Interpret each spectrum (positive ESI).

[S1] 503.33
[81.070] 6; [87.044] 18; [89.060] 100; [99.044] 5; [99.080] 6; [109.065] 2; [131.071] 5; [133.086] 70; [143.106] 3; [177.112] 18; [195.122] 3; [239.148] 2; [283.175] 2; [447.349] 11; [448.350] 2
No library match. Formula: undetermined. Fragments with one fitting formula: 133.086 C6H13O3+, 131.071 C6H11O3+, 99.080 C6H11O+, 99.044 C5H7O2+, 89.060 C4H9O2+, 87.044 C4H7O2+, 81.070 C6H9+. RT = 6.4 min

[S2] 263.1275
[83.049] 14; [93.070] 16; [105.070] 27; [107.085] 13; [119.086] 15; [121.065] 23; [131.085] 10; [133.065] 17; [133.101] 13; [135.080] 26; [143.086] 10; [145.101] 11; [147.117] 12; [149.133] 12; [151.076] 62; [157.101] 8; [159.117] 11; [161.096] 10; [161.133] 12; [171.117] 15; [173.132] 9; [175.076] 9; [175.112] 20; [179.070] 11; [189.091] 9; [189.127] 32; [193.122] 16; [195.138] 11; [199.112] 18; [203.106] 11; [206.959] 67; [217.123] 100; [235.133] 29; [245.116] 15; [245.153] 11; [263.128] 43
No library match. Formula: undetermined. Fragments with one fitting formula: 173.132 C13H17+, 171.117 C13H15+, 161.133 C12H17+, 159.117 C12H15+, 157.101 C12H13+, 151.076 C9H11O2+, 149.133 C11H17+, 147.117 C11H15+, 145.101 C11H13+, 143.086 C11H11+, 135.080 C9H11O+, 133.101 C10H13+, 131.085 C10H11+, 121.065 C8H9O+, 119.086 C9H11+, 107.085 C8H11+, 105.070 C8H9+, 93.070 C7H9+, 83.049 C5H7O+. RT = 6.4 min

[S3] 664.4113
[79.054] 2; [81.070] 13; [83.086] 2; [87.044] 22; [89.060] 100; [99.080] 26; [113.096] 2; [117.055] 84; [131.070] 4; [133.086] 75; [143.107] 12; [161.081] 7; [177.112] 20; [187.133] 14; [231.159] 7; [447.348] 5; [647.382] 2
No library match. Formula: undetermined. Fragments with one fitting formula: 161.081 C7H13O4+, 143.107 C8H15O2+, 133.086 C6H13O3+, 117.055 C5H9O3+, 99.080 C6H11O+, 89.060 C4H9O2+, 87.044 C4H7O2+, 81.070 C6H9+. RT = 6.4 min

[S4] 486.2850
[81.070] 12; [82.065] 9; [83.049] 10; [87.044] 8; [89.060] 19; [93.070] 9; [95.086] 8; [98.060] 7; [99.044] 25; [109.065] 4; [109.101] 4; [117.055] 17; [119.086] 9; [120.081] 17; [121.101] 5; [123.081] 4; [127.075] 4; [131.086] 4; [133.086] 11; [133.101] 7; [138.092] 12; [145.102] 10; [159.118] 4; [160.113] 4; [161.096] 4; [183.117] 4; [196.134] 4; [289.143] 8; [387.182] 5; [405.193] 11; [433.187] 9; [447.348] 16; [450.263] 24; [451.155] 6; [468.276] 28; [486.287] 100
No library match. Formula: undetermined. Fragments with one fitting formula: 160.113 C11H14N+, 145.102 C11H13+, 138.092 C8H12NO+, 133.101 C10H13+, 133.086 C6H13O3+, 131.086 C10H11+, 127.075 C7H11O2+, 123.081 C8H11O+, 121.101 C9H13+, 120.081 C8H10N+, 119.086 C9H11+, 117.055 C5H9O3+, 109.101 C8H13+, 109.065 C7H9O+, 99.044 C5H7O2+, 98.060 C5H8NO+, 95.086 C7H11+, 93.070 C7H9+, 89.060 C4H9O2+, 87.044 C4H7O2+, 83.049 C5H7O+, 82.065 C5H8N+, 81.070 C6H9+. RT = 6.4 min

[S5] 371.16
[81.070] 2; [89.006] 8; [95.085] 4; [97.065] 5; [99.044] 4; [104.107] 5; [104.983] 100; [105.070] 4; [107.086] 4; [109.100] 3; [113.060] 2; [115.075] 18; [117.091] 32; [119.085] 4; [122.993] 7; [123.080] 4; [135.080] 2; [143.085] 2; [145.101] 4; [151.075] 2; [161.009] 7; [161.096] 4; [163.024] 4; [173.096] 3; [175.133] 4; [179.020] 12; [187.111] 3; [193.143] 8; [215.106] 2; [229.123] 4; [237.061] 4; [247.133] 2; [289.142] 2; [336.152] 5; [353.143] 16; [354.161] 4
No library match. Formula: undetermined. Fragments with one fitting formula: 117.091 C6H13O2+, 115.075 C6H11O2+. RT = 6.5 min

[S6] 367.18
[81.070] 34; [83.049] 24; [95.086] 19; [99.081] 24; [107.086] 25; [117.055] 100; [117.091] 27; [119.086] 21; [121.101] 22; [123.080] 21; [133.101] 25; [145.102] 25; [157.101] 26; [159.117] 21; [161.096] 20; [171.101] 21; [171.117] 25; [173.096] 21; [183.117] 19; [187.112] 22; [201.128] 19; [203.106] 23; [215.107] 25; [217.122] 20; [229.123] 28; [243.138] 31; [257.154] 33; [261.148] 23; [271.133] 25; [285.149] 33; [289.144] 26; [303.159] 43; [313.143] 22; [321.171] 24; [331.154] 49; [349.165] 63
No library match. Formula: undetermined. Fragments with one fitting formula: 171.117 C13H15+, 171.101 C9H15O3+, 159.117 C12H15+, 145.102 C11H13+, 133.101 C10H13+, 123.080 C8H11O+, 121.101 C9H13+, 119.086 C9H11+, 117.091 C6H13O2+, 117.055 C5H9O3+, 107.086 C8H11+, 99.081 C6H11O+, 95.086 C7H11+, 83.049 C5H7O+, 81.070 C6H9+. RT = 6.5 min

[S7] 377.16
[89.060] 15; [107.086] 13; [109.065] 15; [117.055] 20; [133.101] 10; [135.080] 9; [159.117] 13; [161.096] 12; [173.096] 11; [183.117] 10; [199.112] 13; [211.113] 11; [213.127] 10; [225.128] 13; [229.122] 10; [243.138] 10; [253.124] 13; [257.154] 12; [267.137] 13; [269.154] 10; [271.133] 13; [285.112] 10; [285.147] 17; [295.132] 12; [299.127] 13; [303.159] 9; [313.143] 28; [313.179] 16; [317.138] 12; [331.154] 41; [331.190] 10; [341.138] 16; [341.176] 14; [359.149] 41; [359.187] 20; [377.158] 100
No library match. Formula: undetermined. Fragments with one fitting formula: 159.117 C12H15+, 135.080 C9H11O+, 133.101 C10H13+, 117.055 C5H9O3+, 109.065 C7H9O+, 107.086 C8H11+, 89.060 C4H9O2+. RT = 6.5 min

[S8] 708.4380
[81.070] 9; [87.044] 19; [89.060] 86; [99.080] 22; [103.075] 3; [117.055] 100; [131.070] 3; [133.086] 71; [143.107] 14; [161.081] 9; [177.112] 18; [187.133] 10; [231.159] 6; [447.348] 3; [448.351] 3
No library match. Formula: undetermined. Fragments with one fitting formula: 161.081 C7H13O4+, 143.107 C8H15O2+, 133.086 C6H13O3+, 117.055 C5H9O3+, 99.080 C6H11O+, 89.060 C4H9O2+, 87.044 C4H7O2+, 81.070 C6H9+. RT = 6.5 min

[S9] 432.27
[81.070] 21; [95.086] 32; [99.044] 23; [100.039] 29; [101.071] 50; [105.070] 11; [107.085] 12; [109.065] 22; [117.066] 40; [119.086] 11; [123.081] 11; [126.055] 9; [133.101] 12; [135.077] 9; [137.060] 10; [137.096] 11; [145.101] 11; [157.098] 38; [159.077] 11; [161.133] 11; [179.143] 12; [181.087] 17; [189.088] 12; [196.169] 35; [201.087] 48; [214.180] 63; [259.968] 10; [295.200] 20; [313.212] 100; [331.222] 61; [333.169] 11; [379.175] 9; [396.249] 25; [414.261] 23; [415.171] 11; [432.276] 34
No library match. Formula: undetermined. Fragments with one fitting formula: 161.133 C12H17+, 157.098 C7H13N2O2+, 145.101 C11H13+, 137.096 C9H13O+, 133.101 C10H13+, 126.055 C6H8NO2+, 123.081 C8H11O+, 119.086 C9H11+, 117.066 C4H9N2O2+, 109.065 C7H9O+, 107.085 C8H11+, 105.070 C8H9+, 101.071 C4H9N2O+, 100.039 C4H6NO2+, 99.044 C5H7O2+, 95.086 C7H11+, 81.070 C6H9+. RT = 6.5 min

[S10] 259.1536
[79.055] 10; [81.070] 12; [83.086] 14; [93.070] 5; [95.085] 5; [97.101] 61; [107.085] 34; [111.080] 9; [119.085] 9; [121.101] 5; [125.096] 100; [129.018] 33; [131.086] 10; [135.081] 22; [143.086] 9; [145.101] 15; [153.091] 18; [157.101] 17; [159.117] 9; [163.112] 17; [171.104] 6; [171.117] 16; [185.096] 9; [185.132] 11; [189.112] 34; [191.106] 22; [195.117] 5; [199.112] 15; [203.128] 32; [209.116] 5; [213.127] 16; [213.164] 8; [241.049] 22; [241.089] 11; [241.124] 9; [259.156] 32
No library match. Formula: undetermined. Fragments with one fitting formula: 171.117 C13H15+, 157.101 C12H13+, 153.091 C9H13O2+, 143.086 C11H11+, 129.018 C5H5O4+, 125.096 C8H13O+, 121.101 C9H13+, 111.080 C7H11O+, 107.085 C8H11+, 97.101 C7H13+, 95.085 C7H11+, 93.070 C7H9+, 83.086 C6H11+, 81.070 C6H9+, 79.055 C6H7+. RT = 6.5 min

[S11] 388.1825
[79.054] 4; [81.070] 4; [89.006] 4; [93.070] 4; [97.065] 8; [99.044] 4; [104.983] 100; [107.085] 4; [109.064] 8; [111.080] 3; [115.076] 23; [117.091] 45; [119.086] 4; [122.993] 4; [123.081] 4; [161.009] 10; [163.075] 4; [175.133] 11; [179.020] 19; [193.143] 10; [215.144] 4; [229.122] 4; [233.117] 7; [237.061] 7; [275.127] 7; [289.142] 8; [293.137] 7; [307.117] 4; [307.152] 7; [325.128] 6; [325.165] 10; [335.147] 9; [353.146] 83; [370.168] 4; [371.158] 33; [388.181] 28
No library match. Formula: undetermined. Fragments with one fitting formula: 117.091 C6H13O2+, 115.076 C6H11O2+, 109.064 C7H9O+, 97.065 C6H9O+. RT = 6.5 min

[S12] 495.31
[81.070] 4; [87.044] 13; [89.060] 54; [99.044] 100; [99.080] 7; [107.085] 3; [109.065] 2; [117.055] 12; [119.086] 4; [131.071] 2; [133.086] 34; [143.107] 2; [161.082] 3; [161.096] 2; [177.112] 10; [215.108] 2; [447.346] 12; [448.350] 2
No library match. Formula: undetermined. Fragments with one fitting formula: 133.086 C6H13O3+, 117.055 C5H9O3+, 99.080 C6H11O+, 99.044 C5H7O2+, 89.060 C4H9O2+, 87.044 C4H7O2+. RT = 6.5 min

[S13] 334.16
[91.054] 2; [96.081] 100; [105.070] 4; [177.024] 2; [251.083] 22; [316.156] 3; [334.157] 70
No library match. Formula: undetermined. Fragments with one fitting formula: 96.081 C6H10N+. RT = 6.5 min

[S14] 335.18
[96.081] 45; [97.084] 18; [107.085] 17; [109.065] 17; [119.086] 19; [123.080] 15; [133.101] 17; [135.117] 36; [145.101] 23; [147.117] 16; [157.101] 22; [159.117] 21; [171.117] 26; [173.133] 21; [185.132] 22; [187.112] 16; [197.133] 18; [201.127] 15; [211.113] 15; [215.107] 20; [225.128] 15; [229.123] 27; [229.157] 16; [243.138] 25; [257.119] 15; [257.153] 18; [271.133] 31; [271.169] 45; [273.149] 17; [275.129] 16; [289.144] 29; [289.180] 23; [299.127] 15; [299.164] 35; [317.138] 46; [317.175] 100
Probably not a sample metabolite as such: calcium adduct ion, CaC14H33NO3S+. RT = 6.5 min

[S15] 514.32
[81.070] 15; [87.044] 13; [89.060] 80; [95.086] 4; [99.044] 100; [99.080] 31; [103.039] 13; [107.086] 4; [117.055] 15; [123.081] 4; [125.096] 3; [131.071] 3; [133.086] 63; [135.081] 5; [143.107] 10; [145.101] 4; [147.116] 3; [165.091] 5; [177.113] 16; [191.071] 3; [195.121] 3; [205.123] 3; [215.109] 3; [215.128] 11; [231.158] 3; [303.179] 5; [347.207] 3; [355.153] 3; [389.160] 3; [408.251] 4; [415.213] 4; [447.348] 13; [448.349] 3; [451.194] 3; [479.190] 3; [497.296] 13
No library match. Formula: undetermined. Fragments with one fitting formula: 143.107 C8H15O2+, 133.086 C6H13O3+, 117.055 C5H9O3+, 103.039 C4H7O3+, 99.080 C6H11O+, 99.044 C5H7O2+, 89.060 C4H9O2+, 87.044 C4H7O2+, 81.070 C6H9+. RT = 6.5 min

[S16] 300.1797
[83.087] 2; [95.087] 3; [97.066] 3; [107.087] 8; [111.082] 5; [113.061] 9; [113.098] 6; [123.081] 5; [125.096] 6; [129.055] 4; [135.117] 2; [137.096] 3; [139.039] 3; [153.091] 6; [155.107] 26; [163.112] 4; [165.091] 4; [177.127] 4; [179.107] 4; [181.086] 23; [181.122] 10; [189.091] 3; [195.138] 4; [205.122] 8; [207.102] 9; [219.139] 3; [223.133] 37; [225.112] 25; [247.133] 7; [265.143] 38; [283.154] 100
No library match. Formula: undetermined. Fragments with one fitting formula: 155.107 C9H15O2+, 153.091 C9H13O2+, 125.096 C8H13O+. RT = 6.6 min

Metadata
Source given for the study: environmental samples
Instrument: Q Exactive
Preparation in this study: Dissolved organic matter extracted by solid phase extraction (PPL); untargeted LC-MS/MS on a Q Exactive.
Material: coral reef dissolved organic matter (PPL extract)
Setting: coral reef incubation experiment
Extract: solid phase extraction PPL
Data set: Coral reef DOM - REACTOME Hawaii 2017
Tags: Coral, Incubation, Marine DOM
MassIVE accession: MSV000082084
